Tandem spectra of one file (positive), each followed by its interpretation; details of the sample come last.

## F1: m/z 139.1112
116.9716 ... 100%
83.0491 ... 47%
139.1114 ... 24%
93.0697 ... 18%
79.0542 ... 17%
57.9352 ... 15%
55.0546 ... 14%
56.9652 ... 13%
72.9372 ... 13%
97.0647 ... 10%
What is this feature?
The ion is C9H15O+. Some main peaks are unassigned, so the spectrum may be mixed. Retention 6.6 min.

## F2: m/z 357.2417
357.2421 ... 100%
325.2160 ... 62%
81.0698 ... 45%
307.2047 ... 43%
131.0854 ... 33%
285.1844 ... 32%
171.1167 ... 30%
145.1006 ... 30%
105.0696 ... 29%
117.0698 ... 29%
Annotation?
A weak lead: FA 22:6;O2 methyl ester, C23H34O4, [M+H-H2O]+. Retention 6.6 min.
Fragment ions: m/z 81.0698 C6H9+; m/z 105.0696 C8H9+; m/z 117.0698 C9H9+; m/z 131.0854 C10H11+; m/z 145.1006 C11H13+; m/z 171.1167 C13H15+; m/z 285.1844 C19H25O2+; m/z 307.2047 C22H27O+; m/z 325.2160 C22H29O2+; m/z 357.2421 precursor

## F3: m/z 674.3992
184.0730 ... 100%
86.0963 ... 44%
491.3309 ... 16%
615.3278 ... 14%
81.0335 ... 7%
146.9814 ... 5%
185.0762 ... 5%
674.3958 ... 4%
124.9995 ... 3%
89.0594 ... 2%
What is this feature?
Ion formula probably C32H62NNaO10P+. Another ion of the same compound would help confirm this. Retention 6.6 min.
Fragment ions: m/z 81.0335 C5H5O+; m/z 86.0963 C5H12N+; m/z 146.9814 C2H5NaO4P+; m/z 615.3278 C29H53NaO10P+; m/z 674.3958 precursor

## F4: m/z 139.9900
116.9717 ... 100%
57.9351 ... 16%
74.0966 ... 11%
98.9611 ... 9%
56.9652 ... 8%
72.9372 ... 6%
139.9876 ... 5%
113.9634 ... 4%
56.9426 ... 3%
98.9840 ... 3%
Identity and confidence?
Reads as inorganic or metal-containing ion. Retention 6.8 min.

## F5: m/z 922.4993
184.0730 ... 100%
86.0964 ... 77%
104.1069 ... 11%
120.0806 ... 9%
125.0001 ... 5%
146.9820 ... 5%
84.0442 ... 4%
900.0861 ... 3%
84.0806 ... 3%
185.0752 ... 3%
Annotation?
Small ions: 120.0806 C8H10N+, 104.1069 C5H14NO+, 86.0964 C5H12N+. No confident formula. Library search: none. Retention 6.8 min.

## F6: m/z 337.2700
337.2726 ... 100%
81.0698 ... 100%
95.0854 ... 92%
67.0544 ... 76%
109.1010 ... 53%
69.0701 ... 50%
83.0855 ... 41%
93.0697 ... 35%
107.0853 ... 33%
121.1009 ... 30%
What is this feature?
Ion formula probably C21H37O3+. Retention 6.9 min.
Fragment ions: m/z 67.0544 C5H7+; m/z 69.0701 C5H9+; m/z 81.0698 C6H9+; m/z 83.0855 C6H11+; m/z 93.0697 C7H9+; m/z 95.0854 C7H11+; m/z 107.0853 C8H11+; m/z 109.1010 C8H13+; m/z 121.1009 C9H13+; m/z 337.2726 precursor

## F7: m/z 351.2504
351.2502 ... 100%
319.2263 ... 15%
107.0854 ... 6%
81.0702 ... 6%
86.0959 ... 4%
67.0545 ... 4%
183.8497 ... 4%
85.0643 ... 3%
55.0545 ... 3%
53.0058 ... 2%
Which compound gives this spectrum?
Small ions: 107.0854 C8H11+, 86.0959 C5H12N+, 81.0702 C6H9+, 67.0545 C5H7+, 55.0545 C4H7+. No confident formula. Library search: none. Retention 6.9 min.

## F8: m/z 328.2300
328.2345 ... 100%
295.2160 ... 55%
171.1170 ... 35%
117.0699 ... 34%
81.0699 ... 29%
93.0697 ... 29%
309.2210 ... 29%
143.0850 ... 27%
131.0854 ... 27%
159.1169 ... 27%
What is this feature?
Small ions: 117.0699 C9H9+, 93.0697 C7H9+, 81.0699 C6H9+. No confident formula. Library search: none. Retention 7.0 min.

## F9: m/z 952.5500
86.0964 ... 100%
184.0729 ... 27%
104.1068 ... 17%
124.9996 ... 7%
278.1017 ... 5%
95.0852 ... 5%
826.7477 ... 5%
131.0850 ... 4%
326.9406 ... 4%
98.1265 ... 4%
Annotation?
Small ions: 104.1068 C5H14NO+, 95.0852 C7H11+, 86.0964 C5H12N+. No confident formula. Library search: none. Retention 7.1 min.

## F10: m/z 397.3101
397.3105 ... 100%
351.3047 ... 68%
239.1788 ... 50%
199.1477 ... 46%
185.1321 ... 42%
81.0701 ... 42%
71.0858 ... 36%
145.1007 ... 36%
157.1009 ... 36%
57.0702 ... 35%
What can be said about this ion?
Precursor loses CH2O2 to 351.3047. Tentative formulas, best first: C27H41O2+ 0.89. If C27H41O2+: main product ions: 351.3047 C26H39+, 239.1788 C18H23+, 199.1477 C15H19+, 185.1321 C14H17+, 157.1009 C12H13+, 145.1007 C11H13+, 81.0701 C6H9+, 71.0858 C5H11+, 57.0702 C4H9+. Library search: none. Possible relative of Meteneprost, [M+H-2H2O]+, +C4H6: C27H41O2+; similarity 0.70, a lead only. Retention 7.2 min.

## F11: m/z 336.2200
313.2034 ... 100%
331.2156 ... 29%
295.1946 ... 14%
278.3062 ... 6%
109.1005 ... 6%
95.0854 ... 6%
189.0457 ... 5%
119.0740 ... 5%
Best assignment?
Small ions: 109.1005 C8H13+, 95.0854 C7H11+. No confident formula. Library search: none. Retention 8.2 min.

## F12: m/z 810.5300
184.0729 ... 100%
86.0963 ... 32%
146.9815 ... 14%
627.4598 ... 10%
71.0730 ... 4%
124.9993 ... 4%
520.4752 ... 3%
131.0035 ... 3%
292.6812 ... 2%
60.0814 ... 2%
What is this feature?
C44H77NO10P+; most likely C44H76NO10P as [M+H]+. No structure assigned. Class: Glycerophospholipids. Retention 8.4 min.
Fragment ions: m/z 86.0963 C5H12N+; m/z 184.0729 C5H15NO4P+
Candidates, with the chance of each: CCCCCCCCCCCCCCCC(=O)OCC(COP(=O)([O-])OCC[N+](C)(C)C)OC(=O)CCCC=CCC1C=CC(=O)C1=CC1OC1CCCCC as [M+H]+ 0.04; CCCCCC=CC=CC(=O)CCCCCCCC(=O)OC(COC(=O)CCCCCCCCc1oc(CCC)c(C)c1C)COP(=O)(O)OCC[N+](C)(C)C as [M+H]+ 0.03; CCC=CCC(O)C=CC=CCCCCCCCC(=O)OC(COC(=O)CCCCCCCCc1oc(CCC)c(C)c1C)COP(=O)(O)OCC[N+](C)(C)C as [M+H]+ 0.03; CCC=CCC(O)C=CC=CCCCCCCCC(=O)OCC(COP(=O)(O)OCC[N+](C)(C)C)OC(=O)CCCCCCCCc1oc(CCC)c(C)c1C as [M+H]+ 0.03; none of these 0.87

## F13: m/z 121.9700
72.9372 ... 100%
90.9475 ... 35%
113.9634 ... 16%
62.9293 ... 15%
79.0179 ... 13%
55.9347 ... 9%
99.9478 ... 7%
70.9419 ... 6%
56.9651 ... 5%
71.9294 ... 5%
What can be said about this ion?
Reads as inorganic or metal-containing ion. Retention 12.0 min.

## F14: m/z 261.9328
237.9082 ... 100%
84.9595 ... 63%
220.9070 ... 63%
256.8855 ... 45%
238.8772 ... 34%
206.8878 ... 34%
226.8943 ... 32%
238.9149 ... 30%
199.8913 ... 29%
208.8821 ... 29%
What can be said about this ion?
Reads as inorganic or metal-containing ion. Retention 12.2 min.

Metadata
Sample origin: Mus musculus
Mass spectrometer: Q Exactive
Preparation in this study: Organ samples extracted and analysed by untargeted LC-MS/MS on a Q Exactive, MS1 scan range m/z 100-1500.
Sample metadata: sex: female
Data set: ABX 3D Mouse Plates 22-28
